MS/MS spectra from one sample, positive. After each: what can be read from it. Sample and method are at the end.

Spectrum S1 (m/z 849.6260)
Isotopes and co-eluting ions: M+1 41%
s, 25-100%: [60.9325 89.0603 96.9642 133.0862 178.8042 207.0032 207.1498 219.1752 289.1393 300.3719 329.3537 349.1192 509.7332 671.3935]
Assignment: Tentative composition C54H81N4O4+. Another ion of the same compound would help confirm this. Much of the strong signal is not assigned to this ion. RT 1.3 min. CE 27.5.

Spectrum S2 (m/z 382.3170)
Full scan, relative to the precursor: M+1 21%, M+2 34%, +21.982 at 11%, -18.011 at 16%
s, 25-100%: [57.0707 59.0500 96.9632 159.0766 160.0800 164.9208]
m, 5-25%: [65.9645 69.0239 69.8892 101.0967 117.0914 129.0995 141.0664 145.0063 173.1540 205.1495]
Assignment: Fragments with one fitting formula: 173.1540 C10H21O2+, 159.0766 C6H11N2O3+, 141.0664 C6H9N2O2+, 117.0914 C6H13O2+, 101.0967 C6H13O+. No formula scored well. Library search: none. RT 1.5 min. CE 27.5.

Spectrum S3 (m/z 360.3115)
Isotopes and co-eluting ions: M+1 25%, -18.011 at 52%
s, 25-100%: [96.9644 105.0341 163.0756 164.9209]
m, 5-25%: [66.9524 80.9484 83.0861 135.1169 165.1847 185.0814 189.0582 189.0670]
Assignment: Tentative composition C20H42NO4+. Another ion of the same compound would help confirm this. RT 1.5 min. CE 27.5.

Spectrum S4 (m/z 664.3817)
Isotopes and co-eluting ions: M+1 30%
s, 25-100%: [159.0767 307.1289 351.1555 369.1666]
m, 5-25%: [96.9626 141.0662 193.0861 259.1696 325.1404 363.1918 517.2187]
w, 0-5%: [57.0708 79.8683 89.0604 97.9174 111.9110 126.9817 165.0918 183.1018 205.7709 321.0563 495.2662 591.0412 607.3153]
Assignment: Fragments with one fitting formula: 159.0767 C6H11N2O3+, 141.0662 C6H9N2O2+. Tentative formulas, best first: C34H54N3O10+, score 0.48. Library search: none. RT 1.6 min. CE 27.5.

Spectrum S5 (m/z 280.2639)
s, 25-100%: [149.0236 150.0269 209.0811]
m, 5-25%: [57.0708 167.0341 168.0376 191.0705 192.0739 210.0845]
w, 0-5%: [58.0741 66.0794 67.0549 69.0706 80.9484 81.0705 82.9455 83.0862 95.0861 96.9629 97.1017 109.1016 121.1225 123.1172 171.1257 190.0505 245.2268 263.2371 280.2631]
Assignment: Tentative composition C18H34NO+. This scan alone may not settle the call. Much of the strong signal is not assigned to this ion. The spectrum may be mixed. RT 1.9 min. CE 27.5.

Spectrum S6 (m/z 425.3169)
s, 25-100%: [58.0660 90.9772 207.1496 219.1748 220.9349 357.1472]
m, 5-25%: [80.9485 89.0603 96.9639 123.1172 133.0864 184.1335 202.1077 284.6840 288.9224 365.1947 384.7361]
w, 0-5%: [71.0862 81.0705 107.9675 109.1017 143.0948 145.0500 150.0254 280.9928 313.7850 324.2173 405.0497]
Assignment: Fragments with one fitting formula: 133.0864 C6H13O3+, 123.1172 C9H15+, 89.0603 C4H9O2+. No formula scored well. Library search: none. The spectrum may be mixed. RT 2.1 min. CE 27.5.

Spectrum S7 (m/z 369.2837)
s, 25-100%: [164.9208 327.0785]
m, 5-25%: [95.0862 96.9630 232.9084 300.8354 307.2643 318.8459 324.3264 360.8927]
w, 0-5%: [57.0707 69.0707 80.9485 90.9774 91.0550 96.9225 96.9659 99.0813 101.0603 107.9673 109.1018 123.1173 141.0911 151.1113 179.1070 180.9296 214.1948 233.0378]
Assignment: Tentative composition C21H38NO4+. What was isolated is the M+1 isotope of that ion. The spectrum may be mixed. RT 2.5 min. CE 27.5.

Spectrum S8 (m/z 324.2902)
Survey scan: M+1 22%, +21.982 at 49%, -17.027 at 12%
s, 25-100%: [57.0708 [C4H9+] 67.0550 [C5H7+] 69.0707 [C5H9+] 81.0705 [C6H9+] 83.0862 [C6H11+] 93.0705 [C7H9+] 95.0861 [C7H11+] 96.9650 101.0604 [C5H9O2+] 109.1018 [C8H13+] 121.1018 [C9H13+] 123.1173 [C9H15+] 135.1171 [C10H15+ (loss of C10H23NO2)] 141.1277 [C9H17O+ (loss of C11H21NO)] 153.1274 [C10H17O+ (loss of C10H21NO)] 289.2531 [C20H33O+ (loss of H2O + NH3)] 307.2639 [C20H35O2+ (loss of NH3)]]
m, 5-25%: [71.0863 [C5H11+] 107.0859 [C8H11+] 133.1018 [C10H13+ (loss of C10H25NO2)] 149.0240 149.0963 [C10H13O+ (loss of C10H25NO)] 163.1487 [C12H19+ (loss of C8H19NO2)] 164.9207 187.1483 195.7913 265.3205 279.2691 [C19H35O+ (loss of CH3NO)]]
Assignment: Likely formula C20H34O2 ([M+NH4]+, ion C20H38NO2+). RT 2.6 min. CE 27.5.

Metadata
Organism or sample type: Homo sapiens
MS platform: Thermo Q Exactive Orbitrap
Clinical group: healthy
Extract: acetonitrile phase (polar lipids)
Material: adipose tissue
Run details: chromatography: Reversed phase; Thermo Accucore C18 (150 x 2.1mm,2.6um); sample source: Abdominal WAT; extraction phase: ACN
Dataset: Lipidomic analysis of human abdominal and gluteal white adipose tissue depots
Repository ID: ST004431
